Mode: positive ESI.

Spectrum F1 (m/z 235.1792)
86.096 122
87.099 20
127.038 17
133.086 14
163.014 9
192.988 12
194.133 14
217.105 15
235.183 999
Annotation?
By mass alone: 86.096 C5H12N+. Commonly read as 86.096 (leucine or isoleucine immonium), though other structures fit. Tentative formulas, best first: C14H23N2O+ 0.14. Retention 0.9 min.

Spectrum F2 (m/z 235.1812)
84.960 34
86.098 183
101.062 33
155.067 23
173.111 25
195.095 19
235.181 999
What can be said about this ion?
Ion formula probably C14H23N2O+. This scan alone may not settle the call. Retention 0.9 min.

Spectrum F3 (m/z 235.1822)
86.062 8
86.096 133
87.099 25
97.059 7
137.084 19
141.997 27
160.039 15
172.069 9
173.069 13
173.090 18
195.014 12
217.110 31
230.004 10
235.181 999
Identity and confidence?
Likely formula C14H22N2O ([M+H]+, ion C14H23N2O+). This scan alone may not settle the call. Estimated probability 0.88. Retention 0.8 min.
Fragment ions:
  86.096 C5H12N+
  137.084 C8H11NO+•
  235.181 precursor

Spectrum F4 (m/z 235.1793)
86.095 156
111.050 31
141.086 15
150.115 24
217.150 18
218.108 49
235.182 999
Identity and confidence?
Ion formula probably C14H23N2O+. Likely class: Benzene and substituted derivatives. Estimated probability 0.69. Retention 2.3 min.
Fragment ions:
  86.095 C5H12N+
  150.115 C9H14N2+•
  235.182 precursor

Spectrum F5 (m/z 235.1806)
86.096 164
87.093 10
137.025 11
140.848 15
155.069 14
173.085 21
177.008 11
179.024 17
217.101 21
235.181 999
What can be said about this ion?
Likely formula C14H22N2O ([M+H]+, ion C14H23N2O+). Likely class: Benzene and substituted derivatives. Estimated probability 0.84. Retention 0.8 min.
Fragment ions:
  86.096 C5H12N+
  235.181 precursor

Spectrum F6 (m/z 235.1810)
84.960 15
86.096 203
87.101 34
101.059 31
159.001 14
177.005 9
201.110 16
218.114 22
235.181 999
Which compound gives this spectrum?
Ion formula probably C14H23N2O+. Estimated probability 0.69. Retention 0.8 min.
Fragment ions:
  86.096 C5H12N+
  235.181 precursor

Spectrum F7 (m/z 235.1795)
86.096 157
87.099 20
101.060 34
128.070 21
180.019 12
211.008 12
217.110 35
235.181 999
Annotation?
Likely formula C14H22N2O ([M+H]+, ion C14H23N2O+). Estimated probability 0.75. Retention 0.9 min.
Fragment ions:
  86.096 C5H12N+
  235.181 precursor

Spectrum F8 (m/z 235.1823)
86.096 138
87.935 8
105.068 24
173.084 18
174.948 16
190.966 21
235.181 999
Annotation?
Likely formula C14H22N2O ([M+H]+, ion C14H23N2O+). This scan alone may not settle the call. Estimated probability 0.86. Retention 2.0 min.
Fragment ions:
  86.096 C5H12N+
  235.181 precursor

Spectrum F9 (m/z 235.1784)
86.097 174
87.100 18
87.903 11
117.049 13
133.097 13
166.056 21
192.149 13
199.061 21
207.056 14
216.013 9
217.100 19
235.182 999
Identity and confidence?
Ion formula probably C14H23N2O+. This scan alone may not settle the call. Estimated probability 0.71. Retention 2.7 min.
Fragment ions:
  86.097 C5H12N+
  235.182 precursor

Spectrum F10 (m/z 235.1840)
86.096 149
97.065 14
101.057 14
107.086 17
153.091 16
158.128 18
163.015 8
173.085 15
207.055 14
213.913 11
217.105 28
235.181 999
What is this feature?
By mass alone: 86.096 C5H12N+. Commonly read as 86.096 (leucine or isoleucine immonium), though other structures fit. Tentative formulas, best first: C11H27N2OS+ 0.14. Retention 1.0 min.

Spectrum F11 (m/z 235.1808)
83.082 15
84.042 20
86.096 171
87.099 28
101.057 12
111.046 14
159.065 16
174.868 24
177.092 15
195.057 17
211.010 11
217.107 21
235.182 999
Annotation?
Ion formula probably C14H23N2O+. Estimated probability 0.65. Retention 1.2 min.
Fragment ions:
  86.096 C5H12N+
  235.182 precursor

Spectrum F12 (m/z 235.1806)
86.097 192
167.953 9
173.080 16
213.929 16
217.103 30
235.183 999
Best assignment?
By mass alone: 86.097 C5H12N+. Commonly read as 86.097 (leucine or isoleucine immonium), though other structures fit. Tentative formulas, best first: C14H23N2O+ 0.40. Retention 2.5 min.

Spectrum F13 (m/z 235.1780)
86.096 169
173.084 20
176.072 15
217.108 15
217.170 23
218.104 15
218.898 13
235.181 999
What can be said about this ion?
By mass alone: 86.096 C5H12N+. Commonly read as 86.096 (leucine or isoleucine immonium), though other structures fit. Tentative formulas, best first: C12H24N2NaO+ 0.09. Retention 1.8 min.

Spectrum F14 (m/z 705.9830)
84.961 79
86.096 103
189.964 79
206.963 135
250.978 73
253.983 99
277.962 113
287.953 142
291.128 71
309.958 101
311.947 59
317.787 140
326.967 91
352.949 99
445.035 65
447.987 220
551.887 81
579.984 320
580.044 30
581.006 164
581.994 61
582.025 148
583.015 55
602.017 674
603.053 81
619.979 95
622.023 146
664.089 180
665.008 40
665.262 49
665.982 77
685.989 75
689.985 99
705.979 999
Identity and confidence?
Neutral losses: C3H2O3 to 619.979. By mass alone: 86.096 C5H12N+. Commonly read as 86.096 (leucine or isoleucine immonium), though other structures fit. Retention 0.8 min.

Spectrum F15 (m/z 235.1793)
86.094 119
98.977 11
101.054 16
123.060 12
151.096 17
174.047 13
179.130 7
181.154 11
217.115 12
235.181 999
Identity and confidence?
Ion formula probably C14H23N2O+. Retention 1.0 min.

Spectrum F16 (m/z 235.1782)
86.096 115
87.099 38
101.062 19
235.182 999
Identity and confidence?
Ion formula probably C14H23N2O+. This scan alone may not settle the call. Estimated probability 0.73. Retention 2.1 min.
Fragment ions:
  86.096 C5H12N+
  235.182 precursor

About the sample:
Instrument: maXis
Run type: blank
Title: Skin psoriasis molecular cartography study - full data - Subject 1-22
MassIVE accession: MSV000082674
